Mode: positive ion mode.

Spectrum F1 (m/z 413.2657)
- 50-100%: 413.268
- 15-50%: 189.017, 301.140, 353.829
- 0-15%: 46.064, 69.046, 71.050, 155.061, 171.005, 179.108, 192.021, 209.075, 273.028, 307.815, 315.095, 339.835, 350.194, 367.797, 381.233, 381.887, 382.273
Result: Tentatively Diisooctyl phthalate, CC(C)CCCCCOC(=O)c1ccccc1C(=O)OCCCCCC(C)C or a related isomer (C24H38O4, [M+Na]+). tR 103.2 min.

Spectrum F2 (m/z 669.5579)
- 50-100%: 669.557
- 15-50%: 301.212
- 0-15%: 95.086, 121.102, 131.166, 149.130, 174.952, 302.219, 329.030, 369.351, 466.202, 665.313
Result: Tentatively the lipid CE 18:3 (C45H74O2, [M+Na]+). tR 103.5 min.
Assigned peaks: 95.086 C7H11+ | 301.212 C18H30NaO2+ | 369.351 C27H45+ | 669.557 C45H74NaO2+ precursor

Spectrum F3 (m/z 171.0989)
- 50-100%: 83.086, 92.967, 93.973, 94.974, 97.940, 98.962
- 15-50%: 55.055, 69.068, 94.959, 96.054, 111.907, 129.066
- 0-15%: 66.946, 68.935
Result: Unknown. tR 103.6 min.

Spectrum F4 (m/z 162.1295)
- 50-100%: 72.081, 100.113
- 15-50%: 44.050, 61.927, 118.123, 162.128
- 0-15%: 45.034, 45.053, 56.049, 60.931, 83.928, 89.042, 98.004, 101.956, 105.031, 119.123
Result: Fragments with one fitting formula: 72.081 C4H10N+, 44.050 C2H6N+. tR 103.7 min.

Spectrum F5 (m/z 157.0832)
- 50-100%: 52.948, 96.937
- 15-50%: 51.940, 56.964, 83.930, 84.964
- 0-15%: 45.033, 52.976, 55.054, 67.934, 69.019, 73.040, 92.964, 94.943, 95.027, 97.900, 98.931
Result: Reads as inorganic or metal-containing ion. tR 103.8 min.

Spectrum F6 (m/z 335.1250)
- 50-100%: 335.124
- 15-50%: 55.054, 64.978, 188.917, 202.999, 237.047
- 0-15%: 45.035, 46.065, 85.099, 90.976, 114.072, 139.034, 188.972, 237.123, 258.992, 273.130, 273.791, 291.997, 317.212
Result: Fragments with one fitting formula: 55.054 C4H7+, 46.065 C2H8N+. tR 103.8 min.

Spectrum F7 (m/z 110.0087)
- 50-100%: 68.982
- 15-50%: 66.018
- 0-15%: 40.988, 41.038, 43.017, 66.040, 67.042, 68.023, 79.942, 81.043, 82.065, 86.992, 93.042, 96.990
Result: Fragments with one fitting formula: 43.017 C2H3O+. tR 104.0 min.

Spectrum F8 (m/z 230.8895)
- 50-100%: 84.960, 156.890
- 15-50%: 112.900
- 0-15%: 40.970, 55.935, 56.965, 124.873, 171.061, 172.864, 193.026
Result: Reads as inorganic or metal-containing ion. tR 104.1 min.

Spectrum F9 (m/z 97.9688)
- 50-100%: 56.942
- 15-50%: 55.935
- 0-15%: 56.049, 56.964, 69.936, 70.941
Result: Reads as inorganic or metal-containing ion. tR 104.1 min.

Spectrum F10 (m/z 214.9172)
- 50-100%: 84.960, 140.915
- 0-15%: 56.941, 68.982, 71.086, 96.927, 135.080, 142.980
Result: Reads as inorganic or metal-containing ion. tR 104.1 min.

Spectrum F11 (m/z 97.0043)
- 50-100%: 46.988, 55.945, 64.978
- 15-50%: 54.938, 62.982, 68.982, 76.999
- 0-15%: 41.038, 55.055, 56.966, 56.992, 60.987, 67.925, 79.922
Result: Reads as inorganic or metal-containing ion. tR 104.2 min.

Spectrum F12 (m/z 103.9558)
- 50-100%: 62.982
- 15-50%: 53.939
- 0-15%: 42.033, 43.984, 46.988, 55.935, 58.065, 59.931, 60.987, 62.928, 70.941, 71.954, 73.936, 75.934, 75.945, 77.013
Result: Reads as inorganic or metal-containing ion. tR 104.3 min.

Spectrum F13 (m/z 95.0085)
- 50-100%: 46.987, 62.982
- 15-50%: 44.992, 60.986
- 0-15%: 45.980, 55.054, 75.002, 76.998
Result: Reads as inorganic or metal-containing ion. tR 104.5 min.

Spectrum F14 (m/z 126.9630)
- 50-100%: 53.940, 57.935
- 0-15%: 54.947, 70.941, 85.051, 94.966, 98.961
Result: Reads as inorganic or metal-containing ion. tR 104.5 min.

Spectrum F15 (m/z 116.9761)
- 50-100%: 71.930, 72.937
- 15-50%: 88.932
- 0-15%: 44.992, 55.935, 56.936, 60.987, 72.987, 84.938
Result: Reads as inorganic or metal-containing ion. tR 104.6 min.

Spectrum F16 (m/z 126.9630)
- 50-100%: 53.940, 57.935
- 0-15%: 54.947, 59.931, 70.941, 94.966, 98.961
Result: Reads as inorganic or metal-containing ion. tR 105.1 min.

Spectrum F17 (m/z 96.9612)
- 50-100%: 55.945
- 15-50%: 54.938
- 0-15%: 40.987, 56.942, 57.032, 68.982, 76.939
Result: Reads as inorganic or metal-containing ion. tR 105.2 min.

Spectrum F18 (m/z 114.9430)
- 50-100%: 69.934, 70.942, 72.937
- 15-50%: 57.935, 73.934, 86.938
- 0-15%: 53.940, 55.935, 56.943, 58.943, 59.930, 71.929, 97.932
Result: Reads as inorganic or metal-containing ion. tR 105.3 min.

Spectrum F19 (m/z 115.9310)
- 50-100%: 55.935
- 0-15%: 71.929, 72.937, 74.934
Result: Reads as inorganic or metal-containing ion. tR 105.5 min.

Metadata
Source: Homo sapiens
Mass spectrometer: 6545 Q-TOF LC/MS
Study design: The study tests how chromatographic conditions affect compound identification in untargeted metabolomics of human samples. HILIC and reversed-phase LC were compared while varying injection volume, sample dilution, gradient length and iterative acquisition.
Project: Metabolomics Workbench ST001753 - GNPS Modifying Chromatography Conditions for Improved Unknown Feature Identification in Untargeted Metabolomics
Keywords: GNPS
